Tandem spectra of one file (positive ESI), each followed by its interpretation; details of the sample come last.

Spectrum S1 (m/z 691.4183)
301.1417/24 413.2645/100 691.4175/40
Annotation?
Best ion formula, uncertain: C40H60NaO8+. A better scan would help confirm this. Confidence 0.69. RT 3.0 min.
Fragment ions: m/z 413.2645 C24H38NaO4+ | m/z 691.4175 precursor

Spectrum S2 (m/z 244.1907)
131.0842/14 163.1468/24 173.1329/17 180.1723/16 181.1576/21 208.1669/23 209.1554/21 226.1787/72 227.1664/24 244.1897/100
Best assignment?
Composition C13H26NO3+; not identified further. A better scan would help confirm this. RT 3.0 min.

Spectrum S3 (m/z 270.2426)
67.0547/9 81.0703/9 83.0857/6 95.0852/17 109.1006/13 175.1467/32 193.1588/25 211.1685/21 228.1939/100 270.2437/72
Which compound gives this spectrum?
Losses from the precursor: C3H9N to 211.1685. Low-mass fragments fit 109.1006 C8H13+, 95.0852 C7H11+, 83.0857 C6H11+, 81.0703 C6H9+, 67.0547 C5H7+. RT 3.0 min.

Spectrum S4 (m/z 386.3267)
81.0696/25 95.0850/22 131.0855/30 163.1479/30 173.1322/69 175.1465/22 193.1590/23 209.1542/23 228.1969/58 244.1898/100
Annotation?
Best ion formula, uncertain: C22H44NO4+. A better scan would help confirm this. Confidence 0.78. RT 3.0 min.
Fragment ions: m/z 81.0696 C6H9+ | m/z 95.0850 C7H11+ | m/z 131.0855 C10H11+ | m/z 163.1479 C12H19+ | m/z 173.1322 C13H17+ | m/z 193.1590 C13H21O+ | m/z 209.1542 C13H21O2+ | m/z 228.1969 C13H26NO2+ | m/z 244.1898 C13H26NO3+

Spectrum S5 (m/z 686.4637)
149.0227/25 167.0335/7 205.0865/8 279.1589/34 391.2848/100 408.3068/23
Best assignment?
Best ion formula, uncertain: C40H64NO8+. Another ion of the same compound would help confirm this. Confidence 0.62. RT 3.1 min.
Fragment ions: m/z 149.0227 C8H5O3+ | m/z 167.0335 C8H7O4+ | m/z 205.0865 C12H13O3+ | m/z 279.1589 C16H23O4+ | m/z 391.2848 C24H39O4+

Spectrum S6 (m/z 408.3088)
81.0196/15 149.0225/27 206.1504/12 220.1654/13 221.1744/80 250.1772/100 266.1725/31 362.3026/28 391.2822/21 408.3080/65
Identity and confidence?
Best ion formula, uncertain: C24H42NO4+. A better scan would help confirm this. Confidence 0.74. RT 3.2 min.
Fragment ions: m/z 149.0225 C8H5O3+ | m/z 221.1744 C11H25O4+ | m/z 362.3026 C23H40NO2+ (loss of CH2O2) | m/z 391.2822 C24H39O4+ (loss of NH3) | m/z 408.3080 precursor

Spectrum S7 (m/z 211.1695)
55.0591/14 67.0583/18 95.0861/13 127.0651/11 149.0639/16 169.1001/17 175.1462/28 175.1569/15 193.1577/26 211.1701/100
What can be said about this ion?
Composition C13H23O2+; not identified further. RT 3.3 min.

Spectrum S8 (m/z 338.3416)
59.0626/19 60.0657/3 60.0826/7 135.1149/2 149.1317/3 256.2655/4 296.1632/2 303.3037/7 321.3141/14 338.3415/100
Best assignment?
Composition C22H44NO+; not identified further. A better scan would help confirm this. RT 3.3 min.

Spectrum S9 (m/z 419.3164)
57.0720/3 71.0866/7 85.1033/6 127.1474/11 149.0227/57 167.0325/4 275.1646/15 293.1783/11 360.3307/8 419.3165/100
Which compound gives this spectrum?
Likely Diisononyl phthalate, CC(C)CCCCCCOC(=O)c1ccccc1C(=O)OCCCCCCC(C)C or a close isomer (C26H42O4, [M+H]+). Likely class: Benzene and substituted derivatives. Confidence 0.76. RT 4.5 min.
Structure candidates for C26H42O4 [M+H]+, most likely first: Diisononyl phthalate, CC(C)CCCCCCOC(=O)c1ccccc1C(=O)OCCCCCCC(C)C: 0.76 | Bis(3,5,5-trimethylhexyl) phthalate, CC(CCOC(=O)c1ccccc1C(=O)OCCC(C)CC(C)(C)C)CC(C)(C)C: 0.08 | not listed: 0.16
Fragment ions: m/z 127.1474 C9H19+ | m/z 149.0227 C8H5O3+ | m/z 167.0325 C8H7O4+ | m/z 275.1646 C17H23O3+ | m/z 419.3165 precursor

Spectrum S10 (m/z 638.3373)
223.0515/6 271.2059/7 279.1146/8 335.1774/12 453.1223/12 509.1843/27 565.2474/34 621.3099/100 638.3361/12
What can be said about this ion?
Best ion formula, uncertain: C33H54NO7P2+. Confidence 0.59. RT 4.7 min.
Structure candidates for C33H50O7P2 [M+NH4]+, most likely first: CC(C)(C)c1ccc(OP2OCC3(CO2)COP(=O)(Oc2ccc(C(C)(C)C)cc2C(C)(C)C)OC3)c(C(C)(C)C)c1: 0.39 | not listed: 0.61
Fragment ions: m/z 223.0515 C11H12O3P+ | m/z 271.2059 C19H27O+ | m/z 453.1223 C21H27O7P2+ | m/z 509.1843 C25H35O7P2+ | m/z 565.2474 C29H43O7P2+ (loss of C4H11N) | m/z 621.3099 C33H51O7P2+ (loss of NH3) | m/z 638.3361 precursor

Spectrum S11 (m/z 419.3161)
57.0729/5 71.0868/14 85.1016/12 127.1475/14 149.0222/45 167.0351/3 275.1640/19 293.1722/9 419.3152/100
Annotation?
Likely Diisononyl phthalate, CC(C)CCCCCCOC(=O)c1ccccc1C(=O)OCCCCCCC(C)C or a close isomer (C26H42O4, [M+H]+). Likely class: Benzene and substituted derivatives. Confidence 0.76. RT 4.7 min.
Structure candidates for C26H42O4 [M+H]+, most likely first: Diisononyl phthalate, CC(C)CCCCCCOC(=O)c1ccccc1C(=O)OCCCCCCC(C)C: 0.76 | Bis(3,5,5-trimethylhexyl) phthalate, CC(CCOC(=O)c1ccccc1C(=O)OCCC(C)CC(C)(C)C)CC(C)(C)C: 0.08 | not listed: 0.16
Fragment ions: m/z 85.1016 C6H13+ | m/z 127.1475 C9H19+ | m/z 149.0222 C8H5O3+ | m/z 275.1640 C17H23O3+ | m/z 419.3152 precursor

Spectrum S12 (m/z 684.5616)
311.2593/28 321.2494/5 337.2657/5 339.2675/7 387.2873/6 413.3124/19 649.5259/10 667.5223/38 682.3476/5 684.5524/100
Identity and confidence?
Losses from the precursor: H2O + NH3 to 649.5259. RT 7.3 min.

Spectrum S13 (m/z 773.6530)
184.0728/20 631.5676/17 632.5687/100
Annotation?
Composition C44H90N2O6P+; not identified further. RT 7.4 min.

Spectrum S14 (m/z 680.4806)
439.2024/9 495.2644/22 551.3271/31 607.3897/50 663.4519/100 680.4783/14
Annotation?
Tentatively Tris(2,4-di-tert-butylphenyl)phosphate, CC(C)(C)c1ccc(OP(=O)(Oc2ccc(C(C)(C)C)cc2C(C)(C)C)Oc2ccc(C(C)(C)C)cc2C(C)(C)C)c(C(C)(C)C)c1 (C42H63O4P, [M+NH4]+). Likely class: Organic phosphoric acids and derivatives. Confidence 0.59. RT 7.5 min.
Structure candidates for C42H63O4P [M+NH4]+, most likely first: Tris(2,4-di-tert-butylphenyl)phosphate, CC(C)(C)c1ccc(OP(=O)(Oc2ccc(C(C)(C)C)cc2C(C)(C)C)Oc2ccc(C(C)(C)C)cc2C(C)(C)C)c(C(C)(C)C)c1: 0.59 | tris(3,5-ditert-butylphenyl) phosphate, CC(C)(C)c1cc(OP(=O)(Oc2cc(C(C)(C)C)cc(C(C)(C)C)c2)Oc2cc(C(C)(C)C)cc(C(C)(C)C)c2)cc(C(C)(C)C)c1: 0.04 | not listed: 0.37
Fragment ions: m/z 439.2024 C26H32O4P+ | m/z 495.2644 C30H40O4P+ | m/z 551.3271 C34H48O4P+ | m/z 607.3897 C38H56O4P+ (loss of C4H11N) | m/z 663.4519 C42H64O4P+ (loss of NH3) | m/z 680.4783 precursor

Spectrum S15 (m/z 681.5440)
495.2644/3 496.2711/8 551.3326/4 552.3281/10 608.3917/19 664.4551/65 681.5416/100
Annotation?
Composition C42H74NaO5+; not identified further. Another ion of the same compound would help confirm this. RT 8.1 min.

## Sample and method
Source: Homo sapiens
Study design: Huh-7 (HuH-7 Lok) hepatoma cells with stable overexpression or shRNA knockdown of NAFLD-associated genes (GCKR, PPP1R3B, TM6SF2) were lipid-starved and loaded with oleic acid. Untargeted lipidomics compares each modified line with its vector or non-targeting control.
Material: cultured hepatoma cells
Treatment: oleic acid 200 uM
Genotype: non-targeting shRNA control
Strain: HuH-7 Lok
Time: 24 h
Medium: delipidated serum DMEM
Method: positive mode QTOF lipidomics
Study: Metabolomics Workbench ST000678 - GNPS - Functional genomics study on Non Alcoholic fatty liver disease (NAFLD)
